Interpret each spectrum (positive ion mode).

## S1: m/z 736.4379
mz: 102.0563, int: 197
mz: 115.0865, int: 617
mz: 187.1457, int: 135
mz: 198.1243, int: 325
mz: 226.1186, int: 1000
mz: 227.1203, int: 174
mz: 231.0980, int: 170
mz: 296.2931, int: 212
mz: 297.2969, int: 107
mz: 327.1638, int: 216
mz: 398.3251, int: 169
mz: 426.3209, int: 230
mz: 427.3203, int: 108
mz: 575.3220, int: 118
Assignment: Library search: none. No confident formula. Small ions: 115.0865 C5H11N2O+, 102.0563 C4H8NO2+. RT = 6.2 min

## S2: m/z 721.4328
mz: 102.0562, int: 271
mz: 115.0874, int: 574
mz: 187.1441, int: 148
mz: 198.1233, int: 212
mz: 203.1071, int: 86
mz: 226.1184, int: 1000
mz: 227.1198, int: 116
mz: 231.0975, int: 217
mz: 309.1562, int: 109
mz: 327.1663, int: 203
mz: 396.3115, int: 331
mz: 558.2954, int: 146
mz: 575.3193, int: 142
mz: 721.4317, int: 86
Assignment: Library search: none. No confident formula. Small ions: 115.0874 C5H11N2O+, 102.0562 C4H8NO2+. RT = 6.3 min

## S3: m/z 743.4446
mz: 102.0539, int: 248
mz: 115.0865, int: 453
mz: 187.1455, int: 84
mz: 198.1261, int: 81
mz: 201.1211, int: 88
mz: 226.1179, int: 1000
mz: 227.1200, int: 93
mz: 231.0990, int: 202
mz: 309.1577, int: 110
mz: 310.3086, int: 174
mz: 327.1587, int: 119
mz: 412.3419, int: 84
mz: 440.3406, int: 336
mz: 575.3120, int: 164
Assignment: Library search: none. No confident formula. Small ions: 115.0865 C5H11N2O+, 102.0539 C4H8NO2+. RT = 6.4 min

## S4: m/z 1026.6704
mz: 227.1741, int: 311
mz: 326.2367, int: 150 (C19H28N5+)
mz: 328.1875, int: 253
mz: 342.2261, int: 902
mz: 343.2336, int: 195
mz: 441.2689, int: 420
mz: 442.2764, int: 191
mz: 455.3112, int: 1000
mz: 456.3136, int: 338
mz: 459.2809, int: 164
mz: 568.3984, int: 496
mz: 569.3950, int: 243
mz: 667.4551, int: 171
mz: 685.4503, int: 390
Assignment: [M+H]+ of C51H91N7O14; a weak lead is CC(C)CCCCCCCC(O)CC(=O)NC(CCC(=O)O)C(=O)NC(CC(C)C)C(=O)NC(CC(C)C)C(=O)NC(C(=O)NC(CC(=O)O)C(=O)NC(CC(C)C)C(=O)NC(CC(C)C)C(=O)O)C(C)C or something close to it. Class: Carboxylic acids and derivatives. Confidence 0.51. RT = 6.7 min.
Chance of each structure for C51H91N7O14 [M+H]+: CC(C)CCCCCCCC(O)CC(=O)NC(CCC(=O)O)C(=O)NC(CC(C)C)C(=O)NC(CC(C)C)C(=O)NC(C(=O)NC(CC(=O)O)C(=O)NC(CC(C)C)C(=O)NC(CC(C)C)C(=O)O)C(C)C: 0.31; none of these: 0.69

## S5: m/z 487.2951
mz: 263.0457, int: 644 (C13H12O4P+)
mz: 264.0482, int: 178
mz: 319.1092, int: 1000 (C17H20O4P+)
mz: 320.1151, int: 165
mz: 321.1167, int: 51
mz: 375.1209, int: 72
mz: 375.1698, int: 916 (C21H28O4P+)
mz: 376.1802, int: 193
mz: 431.2297, int: 84
Assignment: [M+H]+ of C29H43O4P; best candidate, uncertain: CC(C)(C)c1cc2c(c(C(C)(C)C)c1)OP(=O)(O)Oc1c(cc(C(C)(C)C)cc1C(C)(C)C)C2. Confidence 0.57. RT = 6.9 min.
Chance of each structure for C29H43O4P [M+H]+: CC(C)(C)c1cc2c(c(C(C)(C)C)c1)OP(=O)(O)Oc1c(cc(C(C)(C)C)cc1C(C)(C)C)C2: 0.57; none of these: 0.43

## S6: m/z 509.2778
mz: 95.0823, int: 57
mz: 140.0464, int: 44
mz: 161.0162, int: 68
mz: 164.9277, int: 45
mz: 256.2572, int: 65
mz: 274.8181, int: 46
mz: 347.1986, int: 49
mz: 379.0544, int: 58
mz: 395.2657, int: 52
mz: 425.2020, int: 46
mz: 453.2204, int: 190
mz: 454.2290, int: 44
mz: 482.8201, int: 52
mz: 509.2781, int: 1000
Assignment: Ion formula probably C29H43NaO4P+. This ion alone may not settle the call. RT = 6.9 min

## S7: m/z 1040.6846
mz: 199.1802, int: 206 (C11H23N2O+)
mz: 227.1743, int: 431
mz: 229.1188, int: 219
mz: 328.1868, int: 252
mz: 356.2428, int: 949
mz: 357.2465, int: 301
mz: 441.2704, int: 530
mz: 469.3254, int: 1000
mz: 470.3277, int: 240
mz: 582.4122, int: 622
mz: 583.4169, int: 206
mz: 681.4748, int: 229
mz: 685.4543, int: 513
mz: 686.4458, int: 198
Assignment: [M+H]+ of C52H93N7O14; a weak lead is CC(C)CCCCCCCCC(O)CC(=O)NC(CCC(=O)O)C(=O)NC(CC(C)C)C(=O)NC(CC(C)C)C(=O)NC(C(=O)NC(CC(=O)O)C(=O)NC(CC(C)C)C(=O)NC(CC(C)C)C(=O)O)C(C)C or something close to it. Class: Carboxylic acids and derivatives. Confidence 0.51. RT = 6.9 min.
Chance of each structure for C52H93N7O14 [M+H]+: CC(C)CCCCCCCCC(O)CC(=O)NC(CCC(=O)O)C(=O)NC(CC(C)C)C(=O)NC(CC(C)C)C(=O)NC(C(=O)NC(CC(=O)O)C(=O)NC(CC(C)C)C(=O)NC(CC(C)C)C(=O)O)C(C)C: 0.10; Gageostatin A, CCC(C)CCCCCCCC(O)CC(=O)NC(CCC(=O)O)C(=O)NC(CC(C)C)C(=O)NC(CC(C)C)C(=O)NC(C(=O)NC(CC(=O)O)C(=O)NC(CC(C)C)C(=O)NC(CC(C)C)C(=O)O)C(C)C: 0.08; CCCCCCCCCCCC(O)CC(=O)NC(CCC(=O)O)C(=O)NC(CC(C)C)C(=O)NC(CC(C)C)C(=O)NC(C(=O)NC(CC(=O)O)C(=O)NC(CC(C)C)C(=O)NC(CC(C)C)C(=O)O)C(C)C: 0.07; none of these: 0.75

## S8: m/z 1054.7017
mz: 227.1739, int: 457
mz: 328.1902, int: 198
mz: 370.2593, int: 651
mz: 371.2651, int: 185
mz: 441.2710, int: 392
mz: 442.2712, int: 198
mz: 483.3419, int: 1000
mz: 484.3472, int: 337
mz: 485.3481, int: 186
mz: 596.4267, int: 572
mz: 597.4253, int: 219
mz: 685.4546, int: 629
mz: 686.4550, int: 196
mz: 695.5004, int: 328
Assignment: [M+H]+ of C53H95N7O14; a weak lead is CCC(C)CCCCCCCCC(O)CC(=O)NC(CCC(=O)O)C(=O)NC(CC(C)C)C(=O)NC(CC(C)C)C(=O)NC(C(=O)NC(CC(=O)O)C(=O)NC(CC(C)C)C(=O)NC(CC(C)C)C(=O)O)C(C)C or something close to it. Class: Carboxylic acids and derivatives. Confidence 0.52. RT = 7.1 min.
Chance of each structure for C53H95N7O14 [M+H]+: Gageostatin B, CCC(C)CC(C)CCCCCC(O)CC(=O)NC(CCC(=O)O)C(=O)NC(CC(C)C)C(=O)NC(CC(C)C)C(=O)NC(C(=O)NC(CC(=O)O)C(=O)NC(CC(C)C)C(=O)NC(CC(C)C)C(=O)O)C(C)C: 0.10; CCC(C)CCCCCCCCC(O)CC(=O)NC(CCC(=O)O)C(=O)NC(CC(C)C)C(=O)NC(CC(C)C)C(=O)NC(C(=O)NC(CC(=O)O)C(=O)NC(CC(C)C)C(=O)NC(CC(C)C)C(=O)O)C(C)C: 0.09; CC(C)CCCCCCCCCC(O)CC(=O)NC(CCC(=O)O)C(=O)NC(CC(C)C)C(=O)NC(CC(C)C)C(=O)NC(C(=O)NC(CC(=O)O)C(=O)NC(CC(C)C)C(=O)NC(CC(C)C)C(=O)O)C(C)C: 0.08; none of these: 0.73

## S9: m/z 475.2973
mz: 251.0473, int: 1000 (C12H12O4P+)
mz: 252.0469, int: 137
mz: 307.0371, int: 41
mz: 307.1078, int: 595 (C16H20O4P+)
mz: 308.1103, int: 183
mz: 309.1027, int: 48
mz: 363.1707, int: 385 (C20H28O4P+)
mz: 364.1709, int: 121
Assignment: Likely formula C28H43O4P ([M+H]+, ion C28H44O4P+). Class: Organic phosphoric acids and derivatives. Confidence 0.89. RT = 7.1 min.
Chance of each structure for C28H43O4P [M+H]+: bis(2,4-ditert-butylphenyl) hydrogen phosphate, CC(C)(C)c1ccc(OP(=O)(O)Oc2ccc(C(C)(C)C)cc2C(C)(C)C)c(C(C)(C)C)c1: 0.30; bis(2,6-ditert-butylphenyl) hydrogen phosphate, CC(C)(C)c1cccc(C(C)(C)C)c1OP(=O)(O)Oc1c(C(C)(C)C)cccc1C(C)(C)C: 0.07; CC(C)(C)CC(C)(C)c1ccc(OP(=O)(O)Oc2ccc(C(C)(C)CC(C)(C)C)cc2)cc1: 0.04; bis(3,5-ditert-butylphenyl) hydrogen phosphate, CC(C)(C)c1cc(OP(=O)(O)Oc2cc(C(C)(C)C)cc(C(C)(C)C)c2)cc(C(C)(C)C)c1: 0.03; none of these: 0.56

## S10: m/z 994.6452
mz: 227.1751, int: 528 (C12H23N2O2+)
mz: 229.1192, int: 314
mz: 245.1848, int: 219
mz: 310.2003, int: 429
mz: 328.1851, int: 361
mz: 328.2080, int: 379
mz: 342.2027, int: 256
mz: 423.2821, int: 285
mz: 441.2746, int: 857
mz: 554.3759, int: 421
mz: 669.4105, int: 218
mz: 685.4502, int: 1000
mz: 686.4570, int: 317
mz: 994.6445, int: 605 (C50H88N7O13+ precursor)
Assignment: [M+H]+ of C50H87N7O13; a weak lead is Lipopeptide NO, CC(C)CCCCCCC1CC(=O)NC(CCC(=O)O)C(=O)NC(CC(C)C)C(=O)NC(CC(C)C)C(=O)NC(C(C)C)C(=O)NC(CC(=O)O)C(=O)NC(CC(C)C)C(=O)NC(CC(C)C)C(=O)O1 or something close to it. Class: Peptidomimetics. Confidence 0.52. RT = 7.2 min.
Chance of each structure for C50H87N7O13 [M+H]+: Lipopeptide NO, CC(C)CCCCCCC1CC(=O)NC(CCC(=O)O)C(=O)NC(CC(C)C)C(=O)NC(CC(C)C)C(=O)NC(C(C)C)C(=O)NC(CC(=O)O)C(=O)NC(CC(C)C)C(=O)NC(CC(C)C)C(=O)O1: 0.07; CCCCCCCCCC1CC(=O)NC(CCC(=O)O)C(=O)NC(CC(C)C)C(=O)NC(CC(C)C)C(=O)NC(C(C)C)C(=O)NC(CC(=O)O)C(=O)NC(CC(C)C)C(=O)NC(CC(C)C)C(=O)O1: 0.03; none of these: 0.90

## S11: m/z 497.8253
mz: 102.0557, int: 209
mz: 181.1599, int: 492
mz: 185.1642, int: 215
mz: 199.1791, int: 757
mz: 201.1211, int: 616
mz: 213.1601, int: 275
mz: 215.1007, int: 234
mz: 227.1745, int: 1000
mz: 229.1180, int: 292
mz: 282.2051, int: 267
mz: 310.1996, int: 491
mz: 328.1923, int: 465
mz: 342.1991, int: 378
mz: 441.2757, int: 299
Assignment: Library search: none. No confident formula. Small ions: 102.0557 C4H8NO2+. RT = 7.2 min

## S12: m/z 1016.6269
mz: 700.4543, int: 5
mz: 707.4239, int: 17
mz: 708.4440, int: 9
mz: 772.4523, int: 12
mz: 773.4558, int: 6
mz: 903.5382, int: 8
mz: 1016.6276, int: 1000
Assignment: [M+Na]+ of C50H87N7O13; a weak lead is Lipopeptide NO, CC(C)CCCCCCC1CC(=O)NC(CCC(=O)O)C(=O)NC(CC(C)C)C(=O)NC(CC(C)C)C(=O)NC(C(C)C)C(=O)NC(CC(=O)O)C(=O)NC(CC(C)C)C(=O)NC(CC(C)C)C(=O)O1 or something close to it. Class: Peptidomimetics. This ion alone may not settle the call. Confidence 0.52. RT = 7.2 min

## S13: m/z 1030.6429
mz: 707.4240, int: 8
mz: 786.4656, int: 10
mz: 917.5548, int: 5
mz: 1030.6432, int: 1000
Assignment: [M+Na]+ of C51H89N7O13; a weak lead is Surfactin A, CC(C)CCCCCCCC1CC(=O)NC(CCC(=O)O)C(=O)NC(CC(C)C)C(=O)NC(CC(C)C)C(=O)NC(C(C)C)C(=O)NC(CC(=O)O)C(=O)NC(CC(C)C)C(=O)NC(CC(C)C)C(=O)O1 or something close to it. This scan alone may not settle the call. Confidence 0.70. RT = 7.3 min.
Chance of each structure for C51H89N7O13 [M+Na]+: Surfactin A, CC(C)CCCCCCCC1CC(=O)NC(CCC(=O)O)C(=O)NC(CC(C)C)C(=O)NC(CC(C)C)C(=O)NC(C(C)C)C(=O)NC(CC(=O)O)C(=O)NC(CC(C)C)C(=O)NC(CC(C)C)C(=O)O1: 0.26; CCC(C)CCCCCCC1CC(=O)NC(CCC(=O)O)C(=O)NC(CC(C)C)C(=O)NC(CC(C)C)C(=O)NC(C(C)C)C(=O)NC(CC(=O)O)C(=O)NC(CC(C)C)C(=O)NC(CC(C)C)C(=O)O1: 0.03; none of these: 0.71

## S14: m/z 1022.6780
mz: 199.1806, int: 578 (C11H23N2O+)
mz: 227.1744, int: 638
mz: 229.1168, int: 365 (C5H17N4O6+)
mz: 245.1862, int: 306 (C12H25N2O3+)
mz: 324.2156, int: 560
mz: 342.2025, int: 720
mz: 437.2956, int: 441
mz: 455.2900, int: 1000
mz: 456.2994, int: 277
mz: 550.3816, int: 283
mz: 568.3916, int: 611
mz: 699.4677, int: 801
mz: 700.4626, int: 414
mz: 1022.6822, int: 500 (C52H92N7O13+ precursor)
Assignment: [M+H]+ of C52H91N7O13; a weak lead is [Leu4]Surfactin, CC(C)CCCCCCCC1CC(=O)NC(CCC(=O)O)C(=O)NC(CC(C)C)C(=O)NC(CC(C)C)C(=O)NC(CC(C)C)C(=O)NC(CC(=O)O)C(=O)NC(CC(C)C)C(=O)NC(CC(C)C)C(=O)O1 or something close to it. Class: Peptidomimetics. Confidence 0.52. RT = 7.5 min

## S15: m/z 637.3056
mz: 147.1180, int: 133 (C11H15+)
mz: 239.0488, int: 136
mz: 295.1042, int: 48
mz: 337.0226, int: 613
mz: 338.0260, int: 43
mz: 393.0864, int: 691 (C15H23O8P2+)
mz: 394.0904, int: 121
mz: 469.1129, int: 148
mz: 525.1815, int: 554 (C25H35O8P2+)
mz: 526.1792, int: 151
mz: 581.2440, int: 1000 (C29H43O8P2+ (C4H8 lost))
mz: 582.2453, int: 303
mz: 583.2526, int: 103
mz: 637.3098, int: 122 (C33H51O8P2+ precursor)
Assignment: Ion formula probably C33H51O8P2+. Confidence 0.58. RT = 7.5 min.
Chance of each structure for C33H50O8P2 [M+H]+: CC(C)(C)c1ccc(OP2(=O)OCC3(CO2)COP(=O)(Oc2ccc(C(C)(C)C)cc2C(C)(C)C)OC3)c(C(C)(C)C)c1: 0.47; none of these: 0.53

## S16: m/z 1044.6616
mz: 137.0018, int: 7
mz: 328.1914, int: 7
mz: 342.2032, int: 8
mz: 455.3132, int: 8
mz: 594.3492, int: 9
mz: 707.3806, int: 7
mz: 707.4361, int: 17
mz: 708.4352, int: 9
mz: 800.4874, int: 17
mz: 801.4995, int: 7
mz: 932.5780, int: 13
mz: 1030.6475, int: 22 (C51H89N7NaO13+ (CH2 lost))
mz: 1031.6440, int: 11
mz: 1044.6605, int: 1000 (C52H91N7NaO13+ precursor)
Assignment: [M+Na]+ of C52H91N7O13; a weak lead is Surfactin B, CC(C)CCCCCCCCC1CC(=O)NC(CCC(=O)O)C(=O)NC(CC(C)C)C(=O)NC(CC(C)C)C(=O)NC(C(C)C)C(=O)NC(CC(=O)O)C(=O)NC(CC(C)C)C(=O)NC(CC(C)C)C(=O)O1 or something close to it. Class: Peptidomimetics. This scan alone may not settle the call. Confidence 0.53. RT = 7.6 min.
Chance of each structure for C52H91N7O13 [M+Na]+: Surfactin B, CC(C)CCCCCCCCC1CC(=O)NC(CCC(=O)O)C(=O)NC(CC(C)C)C(=O)NC(CC(C)C)C(=O)NC(C(C)C)C(=O)NC(CC(=O)O)C(=O)NC(CC(C)C)C(=O)NC(CC(C)C)C(=O)O1: 0.53; Surfactin, CCCCCCCCCCCC1CC(=O)NC(CCC(=O)O)C(=O)NC(CC(C)C)C(=O)NC(CC(C)C)C(=O)NC(C(C)C)C(=O)NC(CC(=O)O)C(=O)NC(CC(C)C)C(=O)NC(CC(C)C)C(=O)O1: 0.17; none of these: 0.30

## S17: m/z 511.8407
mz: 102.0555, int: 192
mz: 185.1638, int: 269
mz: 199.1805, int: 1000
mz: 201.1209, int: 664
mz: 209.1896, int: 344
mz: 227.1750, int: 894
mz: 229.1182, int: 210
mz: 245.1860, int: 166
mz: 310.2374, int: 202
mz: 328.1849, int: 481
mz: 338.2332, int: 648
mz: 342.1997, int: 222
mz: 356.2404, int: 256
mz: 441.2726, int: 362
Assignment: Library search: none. No confident formula. Small ions: 102.0555 C4H8NO2+. RT = 7.6 min

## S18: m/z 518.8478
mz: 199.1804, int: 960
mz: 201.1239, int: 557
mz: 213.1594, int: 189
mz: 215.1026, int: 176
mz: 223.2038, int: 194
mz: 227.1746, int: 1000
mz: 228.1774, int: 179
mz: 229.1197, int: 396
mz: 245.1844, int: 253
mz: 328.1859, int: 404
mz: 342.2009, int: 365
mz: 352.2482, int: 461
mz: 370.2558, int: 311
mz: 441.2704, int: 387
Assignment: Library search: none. No confident formula. RT = 7.8 min

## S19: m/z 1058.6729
mz: 227.1725, int: 5 (C10H24N2NaO2+)
mz: 594.3437, int: 6
mz: 707.4236, int: 20
mz: 708.4379, int: 8
mz: 814.4946, int: 13
mz: 815.5020, int: 8
mz: 945.5888, int: 8
mz: 986.6932, int: 7
mz: 1058.6742, int: 1000 (C53H93N7NaO13+ precursor)
Assignment: [M+Na]+ of C53H93N7O13; a weak lead is CCCCCCCCCCCCCC1CC(=O)NC(CCC(=O)O)C(=O)NC(C(C)C)C(=O)NC(CC(C)C)C(=O)NC(C(C)C)C(=O)NC(CC(=O)O)C(=O)NC(CC(C)C)C(=O)NC(CC(C)C)C(=O)O1 or something close to it. Class: Peptidomimetics. Confidence 0.50. RT = 7.8 min

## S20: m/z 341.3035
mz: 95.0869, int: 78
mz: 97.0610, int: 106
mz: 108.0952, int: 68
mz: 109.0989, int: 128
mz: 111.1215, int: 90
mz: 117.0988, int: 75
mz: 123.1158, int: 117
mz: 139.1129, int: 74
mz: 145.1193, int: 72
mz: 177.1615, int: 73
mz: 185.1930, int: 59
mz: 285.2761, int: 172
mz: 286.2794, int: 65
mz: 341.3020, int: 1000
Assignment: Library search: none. No confident formula. Small ions: 95.0869 C7H11+. RT = 7.9 min

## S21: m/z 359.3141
mz: 95.0868, int: 1000 (C7H11+)
mz: 96.0906, int: 132
mz: 97.1025, int: 226 (C7H13+)
mz: 109.1024, int: 616 (C8H13+)
mz: 111.1183, int: 112 (C8H15+)
mz: 123.1174, int: 190 (C9H15+)
mz: 135.1189, int: 82
mz: 137.1316, int: 61 (C10H17+)
mz: 151.1478, int: 78 (C11H19+)
mz: 249.2534, int: 62
mz: 267.2693, int: 97 (C18H35O+ (C3H8O3 lost))
mz: 285.2741, int: 130
mz: 341.2993, int: 638
mz: 342.3044, int: 171
Assignment: Probably MG 18:0, C21H42O4, as [M+H]+. Confidence 0.72. RT = 7.9 min

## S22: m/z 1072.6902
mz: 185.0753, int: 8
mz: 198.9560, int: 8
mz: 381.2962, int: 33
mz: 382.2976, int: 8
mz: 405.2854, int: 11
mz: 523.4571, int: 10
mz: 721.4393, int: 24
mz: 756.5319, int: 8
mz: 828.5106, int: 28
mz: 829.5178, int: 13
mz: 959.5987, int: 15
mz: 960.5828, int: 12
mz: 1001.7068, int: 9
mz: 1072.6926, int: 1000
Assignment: Likely formula C54H95N7O13 ([M+Na]+, ion C54H95N7NaO13+). This scan alone may not settle the call. Confidence 0.74. RT = 7.9 min

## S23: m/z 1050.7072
mz: 199.1817, int: 302 (C11H23N2O+)
mz: 201.1235, int: 290 (C9H17N2O3+)
mz: 227.1758, int: 812 (C12H23N2O2+)
mz: 229.1193, int: 559
mz: 245.1844, int: 373
mz: 342.2019, int: 663
mz: 352.2497, int: 461
mz: 370.2576, int: 470
mz: 455.2850, int: 743
mz: 465.3340, int: 381
mz: 483.3422, int: 520
mz: 699.4659, int: 1000
mz: 709.5114, int: 265
mz: 1050.7098, int: 408 (C54H96N7O13+ precursor)
Assignment: Likely Surfactin D, CC(C)CCCCCCCCCCC1CC(=O)NC(CCC(=O)O)C(=O)NC(CC(C)C)C(=O)NC(CC(C)C)C(=O)NC(C(C)C)C(=O)NC(CC(=O)O)C(=O)NC(CC(C)C)C(=O)NC(CC(C)C)C(=O)O1 or a close isomer (C54H95N7O13, [M+H]+). Class: Peptidomimetics. This scan alone may not settle the call. Confidence 0.85. RT = 7.9 min.
Chance of each structure for C54H95N7O13 [M+H]+: Surfactin D, CC(C)CCCCCCCCCCC1CC(=O)NC(CCC(=O)O)C(=O)NC(CC(C)C)C(=O)NC(CC(C)C)C(=O)NC(C(C)C)C(=O)NC(CC(=O)O)C(=O)NC(CC(C)C)C(=O)NC(CC(C)C)C(=O)O1: 0.04; CCCCCCCCCCCCCC1CC(=O)NC(CCC(=O)O)C(=O)NC(CC(C)C)C(=O)NC(CC(C)C)C(=O)NC(C(C)C)C(=O)NC(CC(=O)O)C(=O)NC(CC(C)C)C(=O)NC(CC(C)C)C(=O)O1 (in silico): 0.04; CCCC1NC(=O)C(CCC(=O)O)NC(=O)CC(CCCCCCCCCCCC(C)C)OC(=O)C(C(C)C)NC(=O)C(CC(C)C)NC(=O)C(CC(=O)O)NC(=O)C(CC(C)C)NC(=O)C(CC(C)C)NC1=O: 0.03; none of these: 0.89

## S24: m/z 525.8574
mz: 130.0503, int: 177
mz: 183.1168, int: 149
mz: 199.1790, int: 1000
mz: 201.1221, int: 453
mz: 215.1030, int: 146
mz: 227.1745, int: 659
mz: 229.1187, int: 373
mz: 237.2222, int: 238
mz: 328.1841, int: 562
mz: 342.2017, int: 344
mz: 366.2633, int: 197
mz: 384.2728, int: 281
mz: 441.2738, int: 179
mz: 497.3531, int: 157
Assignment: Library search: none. No confident formula. Small ions: 130.0503 C5H8NO3+. RT = 8.0 min

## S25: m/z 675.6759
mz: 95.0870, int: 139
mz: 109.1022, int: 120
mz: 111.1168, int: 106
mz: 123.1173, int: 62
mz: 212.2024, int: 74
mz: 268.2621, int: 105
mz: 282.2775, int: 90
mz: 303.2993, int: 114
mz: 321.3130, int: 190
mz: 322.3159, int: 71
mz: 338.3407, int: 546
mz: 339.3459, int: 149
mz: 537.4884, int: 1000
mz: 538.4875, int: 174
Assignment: Composition C44H87N2O2+; not identified further. Some main peaks are unassigned, so the spectrum may be mixed. RT = 8.4 min

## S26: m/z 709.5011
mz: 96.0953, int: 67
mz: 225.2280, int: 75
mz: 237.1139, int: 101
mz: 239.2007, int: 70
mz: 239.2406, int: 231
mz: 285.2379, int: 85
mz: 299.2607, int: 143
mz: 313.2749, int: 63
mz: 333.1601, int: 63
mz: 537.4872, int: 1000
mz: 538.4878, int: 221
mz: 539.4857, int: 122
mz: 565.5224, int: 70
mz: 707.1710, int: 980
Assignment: Likely formula C37H73O10P ([M+H]+, ion C37H74O10P+). RT = 8.6 min

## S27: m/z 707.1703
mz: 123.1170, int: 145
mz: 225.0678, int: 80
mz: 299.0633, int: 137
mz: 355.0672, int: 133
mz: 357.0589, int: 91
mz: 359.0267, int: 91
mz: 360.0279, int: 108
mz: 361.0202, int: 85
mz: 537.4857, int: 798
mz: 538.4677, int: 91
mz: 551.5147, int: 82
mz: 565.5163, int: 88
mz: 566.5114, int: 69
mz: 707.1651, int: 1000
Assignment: Reads as siloxane background ion. This scan alone may not settle the call. Confidence 0.93. RT = 8.7 min

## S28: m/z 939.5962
mz: 219.1730, int: 14
mz: 220.1807, int: 12
mz: 415.1745, int: 25
mz: 416.1810, int: 28
mz: 417.1748, int: 11
mz: 471.2313, int: 14
mz: 472.2381, int: 28
mz: 527.3013, int: 20
mz: 528.2974, int: 36
mz: 582.2388, int: 11
mz: 640.4281, int: 14
mz: 661.4004, int: 15 (C37H57O10+)
mz: 937.5792, int: 53
mz: 939.5964, int: 1000 (C56H84NaO10+ precursor)
Assignment: Ion formula probably C56H84NaO10+. Confidence 0.57. RT = 8.7 min.
Chance of each structure for C56H84O10 [M+Na]+: CC(C)(C)c1cc(CCC(=O)OCC(CO)(COC(=O)CCc2cc(C(C)(C)C)c(O)c(C(C)(C)C)c2)COC(=O)CCc2cc(C(C)(C)C)c(O)c(C(C)(C)C)c2)cc(C(C)(C)C)c1O: 0.38; none of these: 0.62

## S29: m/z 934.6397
mz: 219.1800, int: 181
mz: 415.1741, int: 1000
mz: 471.2361, int: 666
mz: 472.2369, int: 486 (C26H34NO7+)
mz: 527.3021, int: 507 (C31H43O7+)
mz: 528.3043, int: 134
mz: 529.3011, int: 187
mz: 581.2422, int: 172 (C32H37O10+)
mz: 583.3655, int: 144 (C35H51O7+)
mz: 619.3000, int: 290
mz: 637.3059, int: 151 (C36H45O10+)
mz: 675.3489, int: 229
mz: 693.3688, int: 217 (C40H53O10+)
mz: 731.4119, int: 229
Assignment: Ion formula probably C56H88NO10+. Confidence 0.88. RT = 8.7 min

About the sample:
Source: Bacillus subtilis
MS platform: maXis
Sample metadata: genotype: morphotype T; strain: EA-CB0015
Study: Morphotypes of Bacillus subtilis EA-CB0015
